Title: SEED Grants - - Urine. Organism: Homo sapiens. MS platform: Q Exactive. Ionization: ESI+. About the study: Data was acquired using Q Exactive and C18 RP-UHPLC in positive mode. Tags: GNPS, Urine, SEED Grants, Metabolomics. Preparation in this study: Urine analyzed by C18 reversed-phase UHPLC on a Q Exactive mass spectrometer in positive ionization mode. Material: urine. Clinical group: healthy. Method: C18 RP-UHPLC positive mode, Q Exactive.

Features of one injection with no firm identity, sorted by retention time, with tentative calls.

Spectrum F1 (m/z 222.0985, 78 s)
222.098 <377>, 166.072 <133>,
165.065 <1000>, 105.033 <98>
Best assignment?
Tentatively Isosepiapterin, CCC(=O)C1=Nc2c([nH]c(N)nc2=O)NC1 (C9H11N5O2, [M+H]+). Likely class: Pteridines and derivatives. (p = 0.64).
Possible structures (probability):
  Isosepiapterin, CCC(=O)C1=Nc2c([nH]c(N)nc2=O)NC1 as [M+H]+ (64%)
  Dihydrobiopterin, CC(O)C(O)C1=Nc2c([nH]c(N)nc2=O)NC1 as [M+H-H2O]+ (8%)
  none of these (28%)
Fragment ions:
  m/z 222.098 C9H12N5O2+ precursor
  m/z 166.072 C6H8N5O+ (C3H4O lost)
  m/z 165.065 C6H7N5O+•

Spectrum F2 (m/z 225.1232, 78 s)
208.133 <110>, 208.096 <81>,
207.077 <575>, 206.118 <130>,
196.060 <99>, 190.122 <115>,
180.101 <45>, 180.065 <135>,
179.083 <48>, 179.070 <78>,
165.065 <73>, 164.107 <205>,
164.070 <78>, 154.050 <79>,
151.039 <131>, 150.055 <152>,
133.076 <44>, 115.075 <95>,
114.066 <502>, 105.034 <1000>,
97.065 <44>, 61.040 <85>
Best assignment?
C11H17N2O3+; most likely C11H16N2O3 as [M+H]+. No structure assigned. (p = 0.75).
Fragment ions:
  m/z 208.096 C11H14NO3+ (NH3 lost)
  m/z 180.101 C10H14NO2+ (CH3NO lost)
  m/z 180.065 C9H10NO3+ (C2H7N lost)
  m/z 179.070 C10H11O3+ (CH6N2 lost)
  m/z 164.107 C10H14NO+ (CH3NO2 lost)
  m/z 164.070 C9H10NO2+ (C2H7NO lost)
  m/z 154.050 C7H8NO3+ (C4H9N lost)
  m/z 151.039 C8H7O3+ (C3H10N2 lost)
  m/z 150.055 C8H8NO2+ (C3H9NO lost)
  m/z 133.076 C8H9N2+ (C3H8O3 lost)
  m/z 115.075 C6H11O2+
  m/z 105.034 C7H5O+
  m/z 97.065 C6H9O+

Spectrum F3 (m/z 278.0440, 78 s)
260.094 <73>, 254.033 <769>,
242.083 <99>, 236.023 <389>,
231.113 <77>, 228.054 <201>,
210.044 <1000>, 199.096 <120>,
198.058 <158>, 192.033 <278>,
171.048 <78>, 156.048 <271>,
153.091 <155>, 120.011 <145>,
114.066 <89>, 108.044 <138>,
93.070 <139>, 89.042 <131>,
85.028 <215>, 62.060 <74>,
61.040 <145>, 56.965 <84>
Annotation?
Low-mass fragments fit 114.066 C4H8N3O+, 108.044 C6H6NO+, 93.070 C7H9+, 85.028 C4H5O2+, 62.060 C2H8NO+.

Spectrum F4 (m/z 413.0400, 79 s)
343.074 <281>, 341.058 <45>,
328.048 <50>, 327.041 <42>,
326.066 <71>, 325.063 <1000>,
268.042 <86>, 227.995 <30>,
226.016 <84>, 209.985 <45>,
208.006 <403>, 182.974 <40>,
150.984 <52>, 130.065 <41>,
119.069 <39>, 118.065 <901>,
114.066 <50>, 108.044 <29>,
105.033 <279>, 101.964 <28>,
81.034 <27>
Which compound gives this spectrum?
Likely iron adduct ion: FeC18H17N2O6+. (p = 0.65)

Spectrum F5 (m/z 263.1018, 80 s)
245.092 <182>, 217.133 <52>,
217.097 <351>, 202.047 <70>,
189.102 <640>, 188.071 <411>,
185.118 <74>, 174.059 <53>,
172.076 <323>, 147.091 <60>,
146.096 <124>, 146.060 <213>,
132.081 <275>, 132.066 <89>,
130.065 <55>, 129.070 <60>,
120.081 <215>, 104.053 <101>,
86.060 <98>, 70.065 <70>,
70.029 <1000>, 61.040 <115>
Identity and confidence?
Best ion formula, uncertain: C13H15N2O4+. A better scan would help confirm this. (p = 0.71).
Possible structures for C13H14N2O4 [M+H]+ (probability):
  O=C(O)CC1NC(=O)C(Cc2ccccc2)NC1=O (15%)
  2-(3-amino-2,5-dioxopyrrolidin-1-yl)-3-phenylpropanoic acid, NC1CC(=O)N(C(Cc2ccccc2)C(=O)O)C1=O (3%)
  6-amino-3-benzyl-1,4-oxazocane-2,5,8-trione, NC1CC(=O)OC(=O)C(Cc2ccccc2)NC1=O (3%)
  none of these (79%)
Fragment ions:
  m/z 245.092 C13H13N2O3+ (H2O lost)
  m/z 217.097 C12H13N2O2+ (CH2O2 lost)
  m/z 189.102 C11H13N2O+ (C2H2O3 lost)
  m/z 188.071 C11H10NO2+ (C2H5NO2 lost)
  m/z 172.076 C11H10NO+ (C2H5NO3 lost)
  m/z 147.091 C9H11N2+
  m/z 146.096 C10H12N+
  m/z 146.060 C9H8NO+
  m/z 132.081 C9H10N+
  m/z 132.066 C5H10NO3+
  m/z 130.065 C9H8N+
  m/z 129.070 C10H9+
  m/z 120.081 C8H10N+
  m/z 86.060 C4H8NO+
  m/z 70.065 C4H8N+
  m/z 70.029 C3H4NO+

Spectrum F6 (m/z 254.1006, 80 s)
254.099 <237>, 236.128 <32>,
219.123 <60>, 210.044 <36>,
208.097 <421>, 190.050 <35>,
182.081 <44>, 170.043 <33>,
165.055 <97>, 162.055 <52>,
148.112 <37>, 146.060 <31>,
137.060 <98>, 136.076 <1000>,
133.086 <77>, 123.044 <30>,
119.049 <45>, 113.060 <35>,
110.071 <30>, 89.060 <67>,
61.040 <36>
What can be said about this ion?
[M+H]+ of C12H15NO5, probably N-Lactoyl-tyrosine (N-Lac-Tyr), CC(O)C(=O)NC(Cc1ccc(O)cc1)C(=O)O. (p = 0.85).
Possible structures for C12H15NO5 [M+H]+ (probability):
  N-Lactoyl-tyrosine (N-Lac-Tyr), CC(O)C(=O)NC(Cc1ccc(O)cc1)C(=O)O (85%)
  none of these (15%)
Fragment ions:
  m/z 208.097 C11H14NO3+ (CH2O2 lost)
  m/z 182.081 C9H12NO3+ (*NC(Cc1ccc(O)cc1)C(=O)O)
  m/z 165.055 C9H9O3+ (*C(Cc1ccc(O)cc1)C(=O)O)
  m/z 162.055 C9H8NO2+ (C3H8O3 lost)
  m/z 137.060 C8H9O2+
  m/z 136.076 C8H10NO+ tyrosine immonium
  m/z 133.086 C6H13O3+
  m/z 119.049 C8H7O+
  m/z 89.060 C4H9O2+

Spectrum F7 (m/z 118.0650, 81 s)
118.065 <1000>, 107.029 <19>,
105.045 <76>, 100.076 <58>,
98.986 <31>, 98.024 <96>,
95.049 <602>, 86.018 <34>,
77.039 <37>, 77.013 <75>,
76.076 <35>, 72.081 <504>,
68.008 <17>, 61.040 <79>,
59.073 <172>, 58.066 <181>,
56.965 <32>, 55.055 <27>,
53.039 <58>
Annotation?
Best ion formula, uncertain: C8H8N+.

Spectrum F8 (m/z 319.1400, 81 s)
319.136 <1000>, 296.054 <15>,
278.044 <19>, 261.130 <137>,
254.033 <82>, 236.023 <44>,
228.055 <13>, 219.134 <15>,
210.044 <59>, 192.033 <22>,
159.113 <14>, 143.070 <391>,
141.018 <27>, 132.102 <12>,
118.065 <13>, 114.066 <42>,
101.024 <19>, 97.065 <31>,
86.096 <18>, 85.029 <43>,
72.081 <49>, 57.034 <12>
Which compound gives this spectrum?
Low-mass fragments fit 143.070 C7H11O3+, 141.018 C6H5O4+, 114.066 C4H8N3O+, 97.065 C6H9O+, 85.029 C4H5O2+, 72.081 C4H10N+.
